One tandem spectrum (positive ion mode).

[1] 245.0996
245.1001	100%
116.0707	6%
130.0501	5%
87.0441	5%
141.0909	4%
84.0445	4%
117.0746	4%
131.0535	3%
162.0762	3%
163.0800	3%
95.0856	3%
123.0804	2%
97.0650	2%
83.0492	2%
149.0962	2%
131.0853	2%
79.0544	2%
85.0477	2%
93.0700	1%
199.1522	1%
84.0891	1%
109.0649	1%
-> Fragments with one fitting formula: 131.0853 C10H11+, 116.0707 C5H10NO2+, 109.0649 C7H9O+, 95.0856 C7H11+, 93.0700 C7H9+, 87.0441 C4H7O2+, 84.0445 C4H6NO+, 83.0492 C5H7O+, 79.0544 C6H7+. Commonly read as 84.0445 (glutamate or glutamine fragment), though other structures fit. No formula scored well. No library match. Retention 171 s.

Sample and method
Source given for the study: Coral reef
This injection: setting: coral reef, Mo'orea (mesocosm incubation); material: seawater exudate (dissolved organic matter)
Data set: IIN - Coral Reef Metabolites Moorea
